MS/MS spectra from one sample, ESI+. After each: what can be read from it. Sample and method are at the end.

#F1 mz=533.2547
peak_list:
- [533.254, 10000, "C33H33N4O3+ (precursor)"]
- [522.393, 159]
- [518.227, 228]
- [515.244, 7246, "C33H31N4O2+ (loss of H2O)"]
- [505.258, 583, "C32H33N4O2+ (loss of CO)"]
- [500.221, 1116, "C32H28N4O2+•"]
- [497.238, 172]
- [491.310, 183]
- [487.249, 402, "C32H31N4O+ (loss of CH2O2)"]
- [486.204, 279]
- [485.197, 240]
- [471.253, 365, "C32H31N4+ (loss of CH2O3)"]
- [471.185, 187]
- [420.820, 165]
- [374.845, 158]
-> C33H33N4O3+; most likely C33H32N4O3 as [M+H]+. No structure assigned. Likely class: Tetrapyrroles and derivatives. (p = 0.80). RT 462 s.

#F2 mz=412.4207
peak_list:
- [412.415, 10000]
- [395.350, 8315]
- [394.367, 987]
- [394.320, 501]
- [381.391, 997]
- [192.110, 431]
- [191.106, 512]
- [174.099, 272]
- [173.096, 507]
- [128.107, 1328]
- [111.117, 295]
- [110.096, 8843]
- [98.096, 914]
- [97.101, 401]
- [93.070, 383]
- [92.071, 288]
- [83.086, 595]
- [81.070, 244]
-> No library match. No confident formula. Low-mass fragments fit 128.107 C7H14NO+, 110.096 C7H12N+, 98.096 C6H12N+, 83.086 C6H11+. RT 463 s.

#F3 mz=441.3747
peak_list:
- [441.373, 1439, "C30H49O2+ (precursor)"]
- [301.252, 989, "C21H33O+"]
- [301.217, 10000, "C20H29O2+"]
- [287.200, 231]
- [273.185, 1022, "C18H25O2+"]
- [255.174, 220]
- [161.096, 298]
- [133.101, 236]
- [107.085, 591, "C8H11+"]
- [85.101, 591, "C6H13+"]
- [83.086, 249]
-> Best ion formula, uncertain: C30H49O2+. (p = 0.59). RT 468 s.

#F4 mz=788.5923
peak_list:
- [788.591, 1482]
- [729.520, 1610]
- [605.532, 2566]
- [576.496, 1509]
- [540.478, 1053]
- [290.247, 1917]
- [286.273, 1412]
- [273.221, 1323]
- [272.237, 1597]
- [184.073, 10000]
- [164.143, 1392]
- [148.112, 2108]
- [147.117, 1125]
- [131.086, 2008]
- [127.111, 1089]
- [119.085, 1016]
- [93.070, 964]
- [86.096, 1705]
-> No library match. No confident formula. Mass differences fit C3H9N to 729.520. Low-mass fragments fit 164.143 C11H18N+, 148.112 C10H14N+, 147.117 C11H15+, 131.086 C10H11+, 119.085 C9H11+, 93.070 C7H9+, 86.096 C5H12N+. RT 474 s.

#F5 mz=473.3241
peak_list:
- [315.232, 10000, "C21H31O2+"]
- [301.216, 1359, "C20H29O2+"]
- [245.153, 732, "C16H21O2+"]
- [219.211, 676, "C16H27+"]
- [191.106, 1539, "C12H15O2+"]
- [149.132, 3354, "C11H17+"]
- [147.117, 432, "C11H15+"]
- [145.101, 649, "C11H13+"]
- [135.116, 400, "C10H15+"]
- [125.132, 614, "C9H17+"]
- [121.101, 815, "C9H13+"]
- [119.085, 434, "C9H11+"]
- [109.101, 414, "C8H13+"]
- [107.085, 1036, "C8H11+"]
- [95.085, 800, "C7H11+"]
- [93.070, 835, "C7H9+"]
- [83.086, 996, "C6H11+"]
- [81.070, 962, "C6H9+"]
-> C29H45O5+; most likely C29H44O5 as [M+H]+. No structure assigned. (p = 0.75). RT 479 s.

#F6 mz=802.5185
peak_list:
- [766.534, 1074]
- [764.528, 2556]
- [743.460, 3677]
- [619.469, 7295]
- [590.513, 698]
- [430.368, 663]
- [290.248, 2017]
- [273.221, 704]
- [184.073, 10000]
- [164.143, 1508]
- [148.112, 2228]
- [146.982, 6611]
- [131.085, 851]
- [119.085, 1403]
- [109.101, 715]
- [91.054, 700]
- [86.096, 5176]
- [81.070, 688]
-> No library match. No confident formula. Low-mass fragments fit 164.143 C11H18N+, 148.112 C10H14N+, 131.085 C10H11+, 119.085 C9H11+, 109.101 C8H13+, 91.054 C7H7+, 86.096 C5H12N+, 81.070 C6H9+. RT 479 s.

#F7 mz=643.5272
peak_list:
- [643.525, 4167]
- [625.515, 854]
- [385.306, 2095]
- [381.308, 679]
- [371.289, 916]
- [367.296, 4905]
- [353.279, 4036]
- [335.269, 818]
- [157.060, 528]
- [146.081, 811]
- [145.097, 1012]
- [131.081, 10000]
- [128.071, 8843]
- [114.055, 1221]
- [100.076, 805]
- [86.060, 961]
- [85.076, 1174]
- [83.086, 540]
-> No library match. Ranked ion formulas (unconfirmed): C36H71N2O7+ (94% of fragment height). Top candidate: [M+H]+ of C36H70N2O7. Under C36H71N2O7+: fragment formulas: 625.515 C36H69N2O6+, 385.306 C21H41N2O4+, 371.289 C20H39N2O4+, 367.296 C21H39N2O3+, 353.279 C20H37N2O3+, 335.269 C20H35N2O2+, 157.060 C6H9N2O3+, 146.081 C6H12NO3+, 145.097 C6H13N2O2+, 131.081 C5H11N2O2+, 128.071 C6H10NO2+, 114.055 C5H8NO2+, 100.076 C5H10NO+, 86.060 C4H8NO+, 85.076 C4H9N2+, 83.086 C6H11+. RT 485 s.

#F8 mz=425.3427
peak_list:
- [425.341, 10000, "C29H45O2+ (precursor)"]
- [408.362, 1232]
- [389.280, 500]
- [341.247, 828, "C23H33O2+ (loss of C6H12)"]
- [329.246, 500, "C22H33O2+ (loss of C7H12)"]
- [327.232, 543, "C22H31O2+ (loss of C7H14)"]
- [315.232, 1166, "C21H31O2+"]
- [287.201, 469, "C19H27O2+"]
- [245.154, 805, "C16H21O2+"]
- [227.143, 572, "C16H19O+"]
- [201.128, 517, "C14H17O+"]
- [191.106, 590, "C12H15O2+"]
- [123.117, 757, "C9H15+"]
- [109.101, 1097, "C8H13+"]
- [97.101, 515, "C7H13+"]
- [95.085, 546, "C7H11+"]
- [83.086, 915, "C6H11+"]
- [81.070, 565, "C6H9+"]
-> C29H45O2+; most likely C29H44O2 as [M+H]+. No structure assigned. Likely class: Steroids and steroid derivatives. (p = 0.78). RT 487 s.

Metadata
Organism: Tunicata
Instrument: 6545 Q-TOF LC/MS
Study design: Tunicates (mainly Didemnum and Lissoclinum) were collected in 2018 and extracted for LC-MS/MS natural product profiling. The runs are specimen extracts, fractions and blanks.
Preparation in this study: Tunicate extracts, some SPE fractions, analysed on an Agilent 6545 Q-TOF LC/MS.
Material: tunicate
Method: Agilent 6545 Q-TOF LC/MS
Project: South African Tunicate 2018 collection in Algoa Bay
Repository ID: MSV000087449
